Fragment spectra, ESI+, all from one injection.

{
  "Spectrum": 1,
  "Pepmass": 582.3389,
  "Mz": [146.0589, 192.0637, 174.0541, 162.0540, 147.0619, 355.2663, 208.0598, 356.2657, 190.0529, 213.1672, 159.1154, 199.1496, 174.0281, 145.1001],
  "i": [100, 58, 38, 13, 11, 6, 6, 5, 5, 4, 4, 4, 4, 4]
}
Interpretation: Tentative composition C34H48NO7+. This scan alone may not settle the call. Eluted at 6.1 min.
Peak assignments: 208.0598 = C10H10NO4+; 192.0637 = C10H10NO3+; 174.0541 = C10H8NO2+; 162.0540 = C9H8NO2+; 159.1154 = C12H15+; 146.0589 = C9H8NO+

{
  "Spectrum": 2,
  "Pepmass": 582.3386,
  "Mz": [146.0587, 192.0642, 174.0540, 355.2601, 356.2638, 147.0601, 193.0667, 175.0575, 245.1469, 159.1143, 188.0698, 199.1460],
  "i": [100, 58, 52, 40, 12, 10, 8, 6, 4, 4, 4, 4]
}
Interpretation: Likely formula C34H47NO7 ([M+H]+, ion C34H48NO7+). This scan alone may not settle the call. Eluted at 6.3 min.
Ranked candidates for C34H47NO7 [M+H]+: CC(CCC(=O)O)C1CCC2C3C(O)CC4CC(OC(=O)CC5C(=O)Nc6ccccc65)CCC4(C)C3CC(O)C12C (in silico): 0.13; other: 0.87
Peak assignments: 355.2601 = C24H35O2+; 199.1460 = C15H19+; 192.0642 = C10H10NO3+; 188.0698 = C11H10NO2+; 174.0540 = C10H8NO2+; 146.0587 = C9H8NO+

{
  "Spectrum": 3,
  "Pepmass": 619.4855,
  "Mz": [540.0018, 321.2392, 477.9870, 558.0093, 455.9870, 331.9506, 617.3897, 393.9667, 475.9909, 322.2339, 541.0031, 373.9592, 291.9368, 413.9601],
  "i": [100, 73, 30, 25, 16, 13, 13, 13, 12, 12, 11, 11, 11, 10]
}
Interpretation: Tentative composition C36H68NaO6+. This scan alone may not settle the call. Much of the strong signal is not assigned to this ion. Eluted at 7.6 min.

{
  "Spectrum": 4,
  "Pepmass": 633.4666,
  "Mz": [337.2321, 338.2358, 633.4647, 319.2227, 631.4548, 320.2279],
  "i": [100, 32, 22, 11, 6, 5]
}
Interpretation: Likely formula C36H66O7 ([M+Na]+, ion C36H66NaO7+). Eluted at 8.0 min.
Ranked candidates for C36H66O7 [M+Na]+: CCCCCC=CCC(O)C(O)CCCCCCCC(=O)OC(CCCCCCCC(=O)O)C(O)CC=CCCCCC (in silico): 0.06; CCCCCC=CCC(O)C(O)CCCCCCCC(=O)OC(CC=CCCCCC)C(O)CCCCCCCC(=O)O (in silico): 0.03; CCCCCCC(O)CC=CCCCCCCC(O)C(=O)OC(CCCCCCC=CCC(O)CCCCCC)C(=O)O (in silico): 0.03; other: 0.88
Peak assignments: 633.4647 = C36H66NaO7+ precursor; 337.2321 = C18H34NaO4+; 319.2227 = C18H32NaO3+

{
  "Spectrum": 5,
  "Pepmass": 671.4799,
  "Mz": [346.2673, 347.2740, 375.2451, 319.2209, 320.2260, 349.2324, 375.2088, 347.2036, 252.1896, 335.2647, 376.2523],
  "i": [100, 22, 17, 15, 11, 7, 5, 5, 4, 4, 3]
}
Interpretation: Tentative composition C39H68NaO7+. This scan alone may not settle the call. Eluted at 7.3 min.

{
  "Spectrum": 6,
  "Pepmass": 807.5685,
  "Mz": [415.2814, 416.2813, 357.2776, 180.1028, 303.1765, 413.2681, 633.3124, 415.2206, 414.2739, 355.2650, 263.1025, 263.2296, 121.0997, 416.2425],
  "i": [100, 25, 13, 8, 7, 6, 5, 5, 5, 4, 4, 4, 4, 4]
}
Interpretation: Tentative composition C48H80NaO8+. This scan alone may not settle the call. Eluted at 5.6 min.
Peak assignments: 413.2681 = C26H37O4+; 357.2776 = C24H37O2+; 303.1765 = C13H28NaO6+; 263.1025 = C16H16NaO2+

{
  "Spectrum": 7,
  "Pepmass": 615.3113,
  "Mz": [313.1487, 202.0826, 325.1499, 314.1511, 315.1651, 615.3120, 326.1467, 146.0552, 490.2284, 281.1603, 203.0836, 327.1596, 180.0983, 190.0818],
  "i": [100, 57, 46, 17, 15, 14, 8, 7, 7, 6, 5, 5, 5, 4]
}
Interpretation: [M+Na]+ of C33H44N4O6, probably Urobilinogen, CCC1=C(C)C(Cc2[nH]c(Cc3[nH]c(CC4NC(=O)C(C)=C4CC)c(C)c3CCC(=O)O)c(CCC(=O)O)c2C)NC1=O. Eluted at 5.6 min.
Ranked candidates for C33H44N4O6 [M+Na]+: Urobilinogen, CCC1=C(C)C(Cc2[nH]c(Cc3[nH]c(CC4NC(=O)C(C)=C4CC)c(C)c3CCC(=O)O)c(CCC(=O)O)c2C)NC1=O: 0.72; CCC1=C(C)C(Cc2[nH]c(Cc3[nH]c(CC4NC(=O)C(CC)=C4C)c(C)c3CCC(=O)O)c(CCC(=O)O)c2C)NC1=O: 0.08; other: 0.20
Peak assignments: 615.3120 = C33H44N4NaO6+ precursor; 327.1596 = C21H19N4+; 180.0983 = C8H15NNaO2+; 146.0552 = C4H8N3O3+

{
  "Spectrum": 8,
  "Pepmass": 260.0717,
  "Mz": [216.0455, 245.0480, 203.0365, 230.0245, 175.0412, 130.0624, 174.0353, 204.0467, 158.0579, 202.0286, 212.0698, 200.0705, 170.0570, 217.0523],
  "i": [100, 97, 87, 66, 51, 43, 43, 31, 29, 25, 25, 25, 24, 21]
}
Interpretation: Likely formula C14H13NO2S ([M+H]+, ion C14H14NO2S+). Eluted at 6.2 min.
Peak assignments: 245.0480 = C13H11NO2S+•; 230.0245 = C12H8NO2S+ loss of C2H6; 216.0455 = C12H10NOS+ loss of C2H4O; 212.0698 = C13H10NO2+ loss of CH4S; 204.0467 = C11H10NOS+ loss of C3H4O; 200.0705 = C12H10NO2+ loss of C2H4S; 174.0353 = C10H8NS+ loss of C4H6O2

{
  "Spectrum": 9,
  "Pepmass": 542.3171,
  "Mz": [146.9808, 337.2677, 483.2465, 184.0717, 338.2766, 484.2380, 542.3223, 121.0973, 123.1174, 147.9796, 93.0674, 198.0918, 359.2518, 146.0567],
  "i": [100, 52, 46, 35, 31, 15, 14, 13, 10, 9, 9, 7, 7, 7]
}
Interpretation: Tentative composition C26H50NNaO7P+. Likely class: Glycerophospholipids. Eluted at 6.4 min.
Peak assignments: 542.3223 = C26H50NNaO7P+ precursor; 484.2380 = C22H40NNaO7P+ loss of C4H10; 483.2465 = C23H41NaO7P+ loss of C3H9N; 359.2518 = C21H36NaO3+; 337.2677 = C19H38NaO3+; 147.9796 = C3H3NO4P+; 146.9808 = C2H5NaO4P+; 146.0567 = C7H9NNaO+

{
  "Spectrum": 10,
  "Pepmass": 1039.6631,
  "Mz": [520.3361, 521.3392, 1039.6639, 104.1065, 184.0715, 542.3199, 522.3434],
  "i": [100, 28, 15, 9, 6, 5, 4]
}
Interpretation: Tentative composition C52H101N2O14P2+. Another ion of the same compound would help confirm this. Much of the strong signal is not assigned to this ion. Eluted at 6.5 min.

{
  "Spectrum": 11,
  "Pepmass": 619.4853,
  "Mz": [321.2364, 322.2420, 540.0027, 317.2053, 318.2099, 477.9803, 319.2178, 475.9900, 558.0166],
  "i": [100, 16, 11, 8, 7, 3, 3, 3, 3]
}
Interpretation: Tentative composition C36H68NaO6+. This scan alone may not settle the call. Much of the strong signal is not assigned to this ion. Eluted at 6.9 min.

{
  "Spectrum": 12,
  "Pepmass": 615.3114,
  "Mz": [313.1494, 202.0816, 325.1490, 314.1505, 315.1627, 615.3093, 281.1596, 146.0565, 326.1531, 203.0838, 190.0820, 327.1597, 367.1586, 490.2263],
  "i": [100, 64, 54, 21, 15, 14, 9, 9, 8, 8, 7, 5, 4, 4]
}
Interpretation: [M+Na]+ of C33H44N4O6, probably Urobilinogen, CCC1=C(C)C(Cc2[nH]c(Cc3[nH]c(CC4NC(=O)C(C)=C4CC)c(C)c3CCC(=O)O)c(CCC(=O)O)c2C)NC1=O. Likely class: Tetrapyrroles and derivatives. Eluted at 5.6 min.
Ranked candidates for C33H44N4O6 [M+Na]+: Urobilinogen, CCC1=C(C)C(Cc2[nH]c(Cc3[nH]c(CC4NC(=O)C(C)=C4CC)c(C)c3CCC(=O)O)c(CCC(=O)O)c2C)NC1=O: 0.71; CCC1=C(C)C(Cc2[nH]c(Cc3[nH]c(CC4NC(=O)C(CC)=C4C)c(C)c3CCC(=O)O)c(CCC(=O)O)c2C)NC1=O: 0.08; other: 0.21
Peak assignments: 615.3093 = C33H44N4NaO6+ precursor; 327.1597 = C21H19N4+; 315.1627 = C11H24N4NaO5+; 146.0565 = C7H9NNaO+

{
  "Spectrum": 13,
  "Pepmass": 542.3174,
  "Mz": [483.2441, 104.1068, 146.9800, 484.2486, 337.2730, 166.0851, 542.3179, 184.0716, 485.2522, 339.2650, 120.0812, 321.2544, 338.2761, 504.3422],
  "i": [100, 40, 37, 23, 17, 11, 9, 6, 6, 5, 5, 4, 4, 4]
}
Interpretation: Likely formula C26H50NO7P ([M+Na]+, ion C26H50NNaO7P+). Eluted at 6.5 min.
Peak assignments: 542.3179 = C26H50NNaO7P+ precursor; 483.2441 = C23H41NaO7P+ loss of C3H9N; 337.2730 = C21H37O3+; 166.0851 = C9H12NO2+; 120.0812 = C8H10N+; 104.1068 = C5H14NO+

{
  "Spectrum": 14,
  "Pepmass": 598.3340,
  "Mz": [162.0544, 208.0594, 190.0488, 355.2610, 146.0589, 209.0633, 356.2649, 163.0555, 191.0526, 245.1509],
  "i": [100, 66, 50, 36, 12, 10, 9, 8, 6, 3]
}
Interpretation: Ranked ion formulas (unconfirmed): C32H49NNaO8+ (score 0.11, explains 91%). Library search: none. Eluted at 6.0 min.

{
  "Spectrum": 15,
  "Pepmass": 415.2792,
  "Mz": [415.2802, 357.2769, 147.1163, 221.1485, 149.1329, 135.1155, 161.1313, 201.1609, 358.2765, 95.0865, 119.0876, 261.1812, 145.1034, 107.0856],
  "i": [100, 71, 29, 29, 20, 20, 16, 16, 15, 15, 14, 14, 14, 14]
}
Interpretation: Likely formula C24H40O4 ([M+Na]+, ion C24H40NaO4+). Eluted at 6.2 min.
Ranked candidates for C24H40O4 [M+Na]+: Deoxycholic acid, CC(CCC(=O)O)C1CCC2C3CCC4CC(O)CCC4(C)C3CC(O)C12C: 0.19; CC(CCC(=O)O)C1CCC2C3CCC4CC(O)CCC4(C)C3C(O)CC12C: 0.12; 1beta,3alpha-Dihydroxy-5beta-cholan-24-oic Acid, CC(CCC(=O)O)C1CCC2C3CCC4CC(O)CC(O)C4(C)C3CCC12C: 0.06; Isodeoxycholic acid, CC(CCC(=O)O)C1CCC2C3C(O)CC4CCCCC4(C)C3CC(O)C12C: 0.06; CC(CCC(=O)O)C1CCC2C3CCC4(O)CC(O)CCC4(C)C3CCC12C: 0.05; other: 0.52
Peak assignments: 415.2802 = C24H40NaO4+ precursor; 261.1812 = C15H26NaO2+; 161.1313 = C12H17+; 147.1163 = C11H15+; 135.1155 = C10H15+; 107.0856 = C8H11+

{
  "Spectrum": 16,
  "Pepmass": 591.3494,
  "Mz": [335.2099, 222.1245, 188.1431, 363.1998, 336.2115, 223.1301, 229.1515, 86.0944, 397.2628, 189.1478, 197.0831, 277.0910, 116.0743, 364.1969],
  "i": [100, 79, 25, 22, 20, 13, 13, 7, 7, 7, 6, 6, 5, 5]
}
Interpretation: Tentative composition C34H47N4O5+. Eluted at 6.4 min.
Peak assignments: 397.2628 = C28H33N2+; 363.1998 = C18H27N4O4+; 335.2099 = C22H27N2O+; 277.0910 = C12H13N4O4+; 222.1245 = C13H18O3+•; 188.1431 = C13H18N+

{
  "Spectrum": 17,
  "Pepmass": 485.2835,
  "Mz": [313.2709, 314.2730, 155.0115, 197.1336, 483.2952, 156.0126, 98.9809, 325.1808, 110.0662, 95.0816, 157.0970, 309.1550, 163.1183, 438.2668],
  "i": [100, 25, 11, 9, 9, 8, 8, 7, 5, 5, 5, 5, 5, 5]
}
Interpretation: Probably LPG 16:0, C22H45O9P, as [M+H]+. Eluted at 6.5 min.
Peak assignments: 313.2709 = C19H37O3+

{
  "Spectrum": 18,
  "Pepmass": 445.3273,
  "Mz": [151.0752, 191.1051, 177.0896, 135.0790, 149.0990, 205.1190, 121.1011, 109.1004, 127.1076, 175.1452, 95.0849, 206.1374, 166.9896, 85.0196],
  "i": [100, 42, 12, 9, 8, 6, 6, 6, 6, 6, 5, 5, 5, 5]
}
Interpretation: Likely formula C28H44O4 ([M+H]+, ion C28H45O4+). Likely class: Prenol lipids. Eluted at 7.3 min.
Peak assignments: 191.1051 = C12H15O2+; 177.0896 = C11H13O2+; 151.0752 = C9H11O2+; 135.0790 = C9H11O+; 121.1011 = C9H13+; 109.1004 = C8H13+; 95.0849 = C7H11+

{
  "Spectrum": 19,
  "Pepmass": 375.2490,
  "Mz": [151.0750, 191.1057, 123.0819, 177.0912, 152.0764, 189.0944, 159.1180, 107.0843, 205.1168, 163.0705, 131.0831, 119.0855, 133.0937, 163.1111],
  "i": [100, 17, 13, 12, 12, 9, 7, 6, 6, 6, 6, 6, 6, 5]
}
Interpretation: Small ions: 119.0855 C9H11+, 107.0843 C8H11+. No confident formula. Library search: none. Eluted at 6.9 min.

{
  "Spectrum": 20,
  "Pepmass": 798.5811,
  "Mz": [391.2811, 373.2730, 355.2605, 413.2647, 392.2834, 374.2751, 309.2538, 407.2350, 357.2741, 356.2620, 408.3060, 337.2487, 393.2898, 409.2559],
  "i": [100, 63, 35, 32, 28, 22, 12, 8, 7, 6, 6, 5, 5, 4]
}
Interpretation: Tentative composition C48H80NO8+. Another ion of the same compound would help confirm this. Eluted at 5.9 min.
Peak assignments: 413.2647 = C26H37O4+; 407.2350 = C30H31O+; 391.2811 = C24H39O4+; 373.2730 = C24H37O3+; 355.2605 = C24H35O2+

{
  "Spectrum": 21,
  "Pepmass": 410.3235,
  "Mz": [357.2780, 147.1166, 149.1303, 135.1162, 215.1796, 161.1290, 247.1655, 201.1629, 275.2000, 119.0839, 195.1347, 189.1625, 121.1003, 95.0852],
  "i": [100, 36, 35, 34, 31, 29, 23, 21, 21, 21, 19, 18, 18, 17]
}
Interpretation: [M+NH4]+ of C24H40O4; probably Deoxycholic acid, CC(CCC(=O)O)C1CCC2C3CCC4CC(O)CCC4(C)C3CC(O)C12C or a near isomer. Eluted at 6.2 min.
Ranked candidates for C24H40O4 [M+NH4]+: Deoxycholic acid, CC(CCC(=O)O)C1CCC2C3CCC4CC(O)CCC4(C)C3CC(O)C12C: 0.40; Hyodeoxycholic acid, CC(CCC(=O)O)C1CCC2C3CC(O)C4CC(O)CCC4(C)C3CCC12C: 0.08; ChenoDeoxyCholic acid, CC(CCC(=O)O)C1CCC2C3C(O)CC4CC(O)CCC4(C)C3CCC12C: 0.08; CC(CCC(=O)O)C1CCC2C3CCC4CC(O)CCC4(C)C3C(O)CC12C: 0.04; 11beta,12beta-Dihydroxy-5beta-cholan-24-oic Acid, CC(CCC(=O)O)C1CCC2C3CCC4CCCCC4(C)C3C(O)C(O)C12C: 0.04; other: 0.36
Peak assignments: 357.2780 = C24H37O2+ loss of 2 H2O + NH3; 215.1796 = C16H23+; 201.1629 = C15H21+; 189.1625 = C14H21+; 147.1166 = C11H15+; 135.1162 = C10H15+; 121.1003 = C9H13+; 95.0852 = C7H11+

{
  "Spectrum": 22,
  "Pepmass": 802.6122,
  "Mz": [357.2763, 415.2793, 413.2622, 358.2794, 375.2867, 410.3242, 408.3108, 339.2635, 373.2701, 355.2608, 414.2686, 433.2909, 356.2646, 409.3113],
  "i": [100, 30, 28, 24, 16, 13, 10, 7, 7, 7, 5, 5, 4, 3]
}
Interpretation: [2M+NH4]+ of C24H40O4; probably Deoxycholic acid, CC(CCC(=O)O)C1CCC2C3CCC4CC(O)CCC4(C)C3CC(O)C12C or a near isomer. Another ion of the same compound would help confirm this. Eluted at 6.2 min.
Peak assignments: 433.2909 = C26H41O5+; 410.3242 = C24H44NO4+; 408.3108 = C24H42NO4+; 375.2867 = C24H39O3+; 373.2701 = C24H37O3+; 357.2763 = C24H37O2+; 355.2608 = C24H35O2+

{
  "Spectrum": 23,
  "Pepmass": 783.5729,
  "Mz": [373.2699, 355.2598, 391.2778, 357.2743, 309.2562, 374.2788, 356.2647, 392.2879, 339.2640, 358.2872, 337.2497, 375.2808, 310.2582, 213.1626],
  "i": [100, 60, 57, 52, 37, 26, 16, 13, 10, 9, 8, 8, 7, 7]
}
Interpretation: Tentative composition C48H79O8+. This spectrum alone may not be enough to confirm it. Eluted at 5.9 min.
Ranked candidates for C48H78O8 [M+H]+: CC(CCC(=O)O)C1CCC2C3C(O)CC4CC(OC(=O)CCC(C)C5CCC6C7C(O)CC8CC(O)CCC8(C)C7CC(O)C56C)CCC4(C)C3CCC12C: 0.20; CC(CCC(=O)OC1CCC2(C)C(C1)CC(O)C1C2CC(O)C2(C)C(C(C)CCC(=O)O)CCC12)C1CCC2C3CCC4CC(O)CCC4(C)C3CC(O)C12C: 0.05; CC(CCC(=O)OC1CCC2(C)C(C1)CC(O)C1C2CC(O)C2(C)C(C(C)CCC(=O)O)CCC12)C1CCC2C3C(O)CC4CC(O)CCC4(C)C3CCC12C: 0.04; other: 0.71
Peak assignments: 392.2879 = C24H40O4+•; 374.2788 = C24H38O3+•; 373.2699 = C24H37O3+; 355.2598 = C24H35O2+; 337.2497 = C24H33O+; 309.2562 = C23H33+; 213.1626 = C16H21+

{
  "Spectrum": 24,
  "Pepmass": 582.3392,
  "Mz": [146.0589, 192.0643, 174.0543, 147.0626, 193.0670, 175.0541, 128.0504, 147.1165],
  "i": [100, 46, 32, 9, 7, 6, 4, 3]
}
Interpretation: The ion is C34H48NO7+. This scan alone may not settle the call. Eluted at 5.9 min.
Peak assignments: 192.0643 = C10H10NO3+; 174.0543 = C10H8NO2+; 146.0589 = C9H8NO+

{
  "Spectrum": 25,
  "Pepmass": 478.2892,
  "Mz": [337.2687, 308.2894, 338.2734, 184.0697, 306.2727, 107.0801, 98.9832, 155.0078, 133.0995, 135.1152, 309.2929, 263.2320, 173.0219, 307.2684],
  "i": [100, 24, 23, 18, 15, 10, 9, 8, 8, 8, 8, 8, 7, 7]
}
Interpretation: Tentative composition C23H45NO7P+. Eluted at 6.4 min.

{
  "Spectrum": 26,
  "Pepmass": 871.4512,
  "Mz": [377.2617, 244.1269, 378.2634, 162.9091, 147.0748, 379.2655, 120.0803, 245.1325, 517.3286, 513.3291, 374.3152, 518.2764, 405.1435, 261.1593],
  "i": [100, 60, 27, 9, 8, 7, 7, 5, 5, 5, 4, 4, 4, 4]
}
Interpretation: Small ions: 147.0748 C5H11N2O3+, 120.0803 C8H10N+. No confident formula. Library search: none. Eluted at 7.8 min.

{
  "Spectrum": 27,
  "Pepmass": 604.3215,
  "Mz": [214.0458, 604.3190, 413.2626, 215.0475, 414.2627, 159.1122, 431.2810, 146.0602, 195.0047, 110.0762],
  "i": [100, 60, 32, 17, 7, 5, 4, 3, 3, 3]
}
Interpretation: Tentative composition C34H47NNaO7+. Eluted at 6.3 min.
Ranked candidates for C34H47NO7 [M+Na]+: CC(CCC(=O)O)C1CCC2C3C(O)CC4CC(OC(=O)CC5C(=O)Nc6ccccc65)CCC4(C)C3CC(O)C12C (in silico): 0.23; other: 0.77
Peak assignments: 604.3190 = C34H47NNaO7+ precursor; 414.2627 = C25H36NO4+; 413.2626 = C24H38NaO4+; 214.0458 = C10H9NNaO3+

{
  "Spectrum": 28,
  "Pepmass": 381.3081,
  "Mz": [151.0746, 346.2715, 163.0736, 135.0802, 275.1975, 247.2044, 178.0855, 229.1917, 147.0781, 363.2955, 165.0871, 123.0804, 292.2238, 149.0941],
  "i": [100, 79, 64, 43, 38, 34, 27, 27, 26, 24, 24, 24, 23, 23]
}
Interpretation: Tentative composition C22H41N2O3+. Eluted at 5.6 min.
Peak assignments: 346.2715 = C22H36NO2+ loss of H2O + NH3; 292.2238 = C18H30NO2+ loss of C4H11NO; 247.2044 = C17H27O+; 178.0855 = C10H12NO2+; 163.0736 = C10H11O2+; 151.0746 = C9H11O2+; 135.0802 = C9H11O+; 123.0804 = C8H11O+

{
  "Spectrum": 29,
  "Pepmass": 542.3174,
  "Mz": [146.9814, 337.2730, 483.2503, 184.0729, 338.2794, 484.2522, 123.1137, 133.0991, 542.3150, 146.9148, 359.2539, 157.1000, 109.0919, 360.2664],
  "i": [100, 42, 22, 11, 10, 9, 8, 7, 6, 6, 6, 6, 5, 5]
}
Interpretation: Tentative composition C26H50NNaO7P+. Likely class: Glycerophospholipids. Eluted at 6.4 min.
Peak assignments: 542.3150 = C26H50NNaO7P+ precursor; 359.2539 = C21H36NaO3+; 337.2730 = C21H37O3+; 157.1000 = C12H13+; 146.9814 = C2H5NaO4P+

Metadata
Sample origin: Mus musculus
MS platform: maXis
Preparation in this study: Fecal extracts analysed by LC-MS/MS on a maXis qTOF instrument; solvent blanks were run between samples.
Study design: Mouse fecal samples were collected longitudinally before and after antibiotic treatment, with mice gavaged with different bile acids. The design follows each mouse over time: pre-antibiotic, during treatment, and recovery.
Treatment: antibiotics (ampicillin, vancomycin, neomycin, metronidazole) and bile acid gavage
Method: maXis qTOF, LC-MS/MS
Time: before antibiotics
Material: feces
Project: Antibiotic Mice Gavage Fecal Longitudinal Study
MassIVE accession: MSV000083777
